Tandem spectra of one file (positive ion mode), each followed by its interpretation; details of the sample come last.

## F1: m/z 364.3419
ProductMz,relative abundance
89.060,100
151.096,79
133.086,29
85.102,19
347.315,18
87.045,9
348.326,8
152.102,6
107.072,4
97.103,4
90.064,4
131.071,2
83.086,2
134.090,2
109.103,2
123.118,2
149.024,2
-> [M+NH4]+ of C20H42O4; a weak lead is 2-[2-(2-tetradecoxyethoxy)ethoxy]ethanol, CCCCCCCCCCCCCCOCCOCCOCCO or something close to it. Class: Organooxygen compounds. Eluted at 361 s.
Annotated peaks: m/z 85.102 C6H13+; m/z 87.045 C4H7O2+; m/z 151.096 C6H15O4+; m/z 347.315 C20H43O4+ (NH3 lost)
Structure candidates for C20H42O4 [M+NH4]+, most likely first: 0.61 2-[2-(2-tetradecoxyethoxy)ethoxy]ethanol, CCCCCCCCCCCCCCOCCOCCOCCO; 0.39 none of these

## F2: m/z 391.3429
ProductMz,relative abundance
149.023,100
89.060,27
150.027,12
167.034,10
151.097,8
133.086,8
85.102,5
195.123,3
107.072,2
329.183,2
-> The ion is C22H47O5+. May be an in-source fragment. Eluted at 361 s.

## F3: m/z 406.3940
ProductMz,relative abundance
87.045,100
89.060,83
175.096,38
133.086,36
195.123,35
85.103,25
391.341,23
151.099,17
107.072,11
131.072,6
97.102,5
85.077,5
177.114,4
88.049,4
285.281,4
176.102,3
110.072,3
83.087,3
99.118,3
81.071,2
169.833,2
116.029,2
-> Small ions: 133.086 C6H13O3+, 89.060 C4H9O2+, 87.045 C4H7O2+. Often a marker: 133.086 (polyethylene glycol unit), 89.060 (polyethylene glycol unit); isomers are possible. Eluted at 366 s.

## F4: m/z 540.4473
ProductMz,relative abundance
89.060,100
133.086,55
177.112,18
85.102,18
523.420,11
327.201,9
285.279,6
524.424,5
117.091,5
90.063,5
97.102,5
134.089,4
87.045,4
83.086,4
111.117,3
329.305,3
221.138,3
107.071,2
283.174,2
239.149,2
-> [M+NH4]+ of C28H58O8; a weak lead is CCCCCCCCCCCCCCOCCOCCOCCOCCOCCOCCOCCO or something close to it. Class: Organooxygen compounds. Eluted at 362 s.
Annotated peaks: m/z 85.102 C6H13+; m/z 87.045 C4H7O2+; m/z 97.102 C7H13+; m/z 117.091 C6H13O2+; m/z 285.279 C18H37O2+; m/z 327.201 C14H31O8+; m/z 523.420 C28H59O8+ (NH3 lost)
Structure candidates for C28H58O8 [M+NH4]+, most likely first: 0.53 CCCCCCCCCCCCCCOCCOCCOCCOCCOCCOCCOCCO; 0.47 none of these

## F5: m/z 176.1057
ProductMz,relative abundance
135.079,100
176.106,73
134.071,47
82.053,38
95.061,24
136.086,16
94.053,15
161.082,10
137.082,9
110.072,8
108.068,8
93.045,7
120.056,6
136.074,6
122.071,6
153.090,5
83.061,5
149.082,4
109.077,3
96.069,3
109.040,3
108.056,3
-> Small ions: 161.082 C8H9N4+, 137.082 C6H9N4+, 134.071 C7H8N3+, 122.071 C6H8N3+, 120.056 C6H6N3+, 110.072 C5H8N3+. Eluted at 363 s.

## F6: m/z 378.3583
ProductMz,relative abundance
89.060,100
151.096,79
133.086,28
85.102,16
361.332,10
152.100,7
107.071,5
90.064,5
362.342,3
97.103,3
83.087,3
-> [M+NH4]+ of C21H44O4; a weak lead is 2-[2-(2-pentadecoxyethoxy)ethoxy]ethanol, CCCCCCCCCCCCCCCOCCOCCOCCO or something close to it. Class: Organooxygen compounds. Eluted at 368 s.
Annotated peaks: m/z 85.102 C6H13+; m/z 107.071 C4H11O3+; m/z 151.096 C6H15O4+; m/z 361.332 C21H45O4+ (NH3 lost)
Structure candidates for C21H44O4 [M+NH4]+, most likely first: 0.66 2-[2-(2-pentadecoxyethoxy)ethoxy]ethanol, CCCCCCCCCCCCCCCOCCOCCOCCO; 0.34 none of these

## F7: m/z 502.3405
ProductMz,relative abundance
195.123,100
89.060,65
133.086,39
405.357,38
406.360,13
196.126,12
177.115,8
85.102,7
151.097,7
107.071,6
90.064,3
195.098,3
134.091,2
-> [M+NH4]+ of C23H48O8S; a weak lead is CCCCCCCCCCCCCCCOCCOCCOCCOCCOS(=O)(=O)O or something close to it. Class: Organic sulfuric acids and derivatives. Eluted at 369 s.
Annotated peaks: m/z 85.102 C6H13+; m/z 89.060 C4H9O2+; m/z 107.071 C4H11O3+; m/z 133.086 C6H13O3+; m/z 151.097 C6H15O4+; m/z 195.123 C8H19O5+; m/z 405.357 C23H49O5+ (H3NO3S lost)
Structure candidates for C23H48O8S [M+NH4]+, most likely first: 0.65 CCCCCCCCCCCCCCCOCCOCCOCCOCCOS(=O)(=O)O; 0.35 none of these

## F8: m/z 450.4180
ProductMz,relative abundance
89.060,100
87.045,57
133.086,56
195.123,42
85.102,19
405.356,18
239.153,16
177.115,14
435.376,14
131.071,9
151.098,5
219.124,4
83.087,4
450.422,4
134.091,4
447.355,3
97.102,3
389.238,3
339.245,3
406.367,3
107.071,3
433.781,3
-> Small ions: 151.098 C7H11N4+, 133.086 C6H13O3+, 89.060 C4H9O2+, 87.045 C4H7O2+, 85.102 C6H13+. Often a marker: 133.086 (polyethylene glycol unit), 89.060 (polyethylene glycol unit); isomers are possible. Eluted at 368 s.

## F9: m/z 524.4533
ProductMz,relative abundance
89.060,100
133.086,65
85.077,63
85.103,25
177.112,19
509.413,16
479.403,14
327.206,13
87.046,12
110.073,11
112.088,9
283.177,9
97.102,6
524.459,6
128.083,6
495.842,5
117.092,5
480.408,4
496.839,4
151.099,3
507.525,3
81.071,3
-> Ion C28H62NO7+, likely [M+NH4]+ of C28H58O7; structure open. Eluted at 367 s.
Structure candidates for C28H58O7 [M+NH4]+, most likely first: 0.50 CCCCCCCCCCCCCCCCOCCOCCOCCOCCOCCOCCO; 0.50 none of these

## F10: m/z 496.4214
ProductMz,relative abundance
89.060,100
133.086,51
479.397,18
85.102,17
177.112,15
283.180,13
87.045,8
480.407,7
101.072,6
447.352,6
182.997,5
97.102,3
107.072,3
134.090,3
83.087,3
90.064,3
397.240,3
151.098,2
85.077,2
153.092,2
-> Ion C26H58NO7+, likely [M+NH4]+ of C26H54O7; structure open. This scan alone may not settle the call. Eluted at 366 s.
Annotated peaks: m/z 85.102 C6H13+
Structure candidates for C26H54O7 [M+NH4]+, most likely first: 0.28 3,6,9,12,15,18-Hexaoxadotriacontan-1-ol, CCCCCCCCCCCCCCOCCOCCOCCOCCOCCOCCO; 0.05 CCCCCCCCCCCCC(C)OCCOCCOCCOCCOCCOCCO (in silico); 0.67 none of these

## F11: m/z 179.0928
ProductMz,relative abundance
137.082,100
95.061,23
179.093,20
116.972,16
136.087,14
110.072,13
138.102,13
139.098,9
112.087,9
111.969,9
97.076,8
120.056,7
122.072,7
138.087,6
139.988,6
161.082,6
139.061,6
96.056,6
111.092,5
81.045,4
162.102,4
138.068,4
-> Ion C8H11N4O+, likely [M+H]+ of C8H10N4O; structure open. Eluted at 370 s.
Annotated peaks: m/z 81.045 C4H5N2+ (C4H6N2O lost); m/z 95.061 C5H7N2+ (C3H4N2O lost); m/z 96.056 C4H6N3+ (C4H5NO lost); m/z 97.076 C5H9N2+ (C3H2N2O lost); m/z 110.072 C5H8N3+ (C3H3NO lost); m/z 111.092 C6H11N2+ (C2N2O lost); m/z 112.087 C5H10N3+ (C3HNO lost); m/z 120.056 C6H6N3+ (C2H5NO lost); m/z 122.072 C6H8N3+ (C2H3NO lost); m/z 136.087 C7H10N3+ (HNCO lost); m/z 137.082 C6H9N4+ (C2H2O lost); m/z 139.061 C5H7N4O+ (C3H4 lost); m/z 161.082 C8H9N4+ (H2O lost); m/z 179.093 precursor

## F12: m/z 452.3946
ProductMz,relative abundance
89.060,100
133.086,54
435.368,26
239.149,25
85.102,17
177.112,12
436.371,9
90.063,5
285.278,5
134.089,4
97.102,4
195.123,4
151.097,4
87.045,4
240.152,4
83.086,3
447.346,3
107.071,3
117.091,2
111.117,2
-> [M+NH4]+ of C24H50O6; a weak lead is CCCCCCCCCCCCCCOCCOCCOCCOCCOCCO or something close to it. Class: Organooxygen compounds. Eluted at 360 s.
Annotated peaks: m/z 85.102 C6H13+; m/z 239.149 C10H23O6+; m/z 435.368 C24H51O6+ (NH3 lost)
Structure candidates for C24H50O6 [M+NH4]+, most likely first: 0.55 CCCCCCCCCCCCCCOCCOCCOCCOCCOCCO; 0.45 none of these

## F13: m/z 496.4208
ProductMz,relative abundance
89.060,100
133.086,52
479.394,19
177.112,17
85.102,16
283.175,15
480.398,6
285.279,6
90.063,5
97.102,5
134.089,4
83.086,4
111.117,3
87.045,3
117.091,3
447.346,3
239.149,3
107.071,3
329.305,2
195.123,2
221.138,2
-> [M+NH4]+ of C26H54O7; a weak lead is 3,6,9,12,15,18-Hexaoxadotriacontan-1-ol, CCCCCCCCCCCCCCOCCOCCOCCOCCOCCOCCO or something close to it. Class: Organooxygen compounds. Eluted at 360 s.
Annotated peaks: m/z 85.102 C6H13+; m/z 97.102 C7H13+; m/z 283.175 C12H27O7+; m/z 479.394 C26H55O7+ (NH3 lost)
Structure candidates for C26H54O7 [M+NH4]+, most likely first: 0.59 3,6,9,12,15,18-Hexaoxadotriacontan-1-ol, CCCCCCCCCCCCCCOCCOCCOCCOCCOCCOCCO; 0.41 none of these

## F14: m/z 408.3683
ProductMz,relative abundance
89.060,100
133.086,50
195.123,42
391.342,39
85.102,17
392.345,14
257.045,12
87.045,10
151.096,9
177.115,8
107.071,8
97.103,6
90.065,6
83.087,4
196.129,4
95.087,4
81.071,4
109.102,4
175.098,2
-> [M+NH4]+ of C22H46O5; a weak lead is 2-[2-[2-(2-tetradecoxyethoxy)ethoxy]ethoxy]ethanol, CCCCCCCCCCCCCCOCCOCCOCCOCCO or something close to it. Class: Organooxygen compounds. Eluted at 363 s.
Annotated peaks: m/z 85.102 C6H13+; m/z 87.045 C4H7O2+; m/z 107.071 C4H11O3+; m/z 151.096 C6H15O4+; m/z 195.123 C8H19O5+; m/z 391.342 C22H47O5+ (NH3 lost)
Structure candidates for C22H46O5 [M+NH4]+, most likely first: 0.69 2-[2-[2-(2-tetradecoxyethoxy)ethoxy]ethoxy]ethanol, CCCCCCCCCCCCCCOCCOCCOCCOCCO; 0.31 none of these

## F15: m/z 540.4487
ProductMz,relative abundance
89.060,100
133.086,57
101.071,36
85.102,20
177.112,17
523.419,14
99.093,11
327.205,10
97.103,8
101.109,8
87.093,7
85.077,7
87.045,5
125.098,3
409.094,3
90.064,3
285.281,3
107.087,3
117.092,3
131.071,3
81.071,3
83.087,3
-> Ion C28H62NO8+, likely [M+NH4]+ of C28H58O8; structure open. Eluted at 367 s.
Annotated peaks: m/z 85.102 C6H13+; m/z 87.045 C4H7O2+; m/z 523.419 C28H59O8+ (NH3 lost)
Structure candidates for C28H58O8 [M+NH4]+, most likely first: 0.35 CCCCCCCCCCCCCCOCCOCCOCCOCCOCCOCCOCCO; 0.65 none of these

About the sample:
Species: Homo sapiens
MS platform: Q Exactive
Preparation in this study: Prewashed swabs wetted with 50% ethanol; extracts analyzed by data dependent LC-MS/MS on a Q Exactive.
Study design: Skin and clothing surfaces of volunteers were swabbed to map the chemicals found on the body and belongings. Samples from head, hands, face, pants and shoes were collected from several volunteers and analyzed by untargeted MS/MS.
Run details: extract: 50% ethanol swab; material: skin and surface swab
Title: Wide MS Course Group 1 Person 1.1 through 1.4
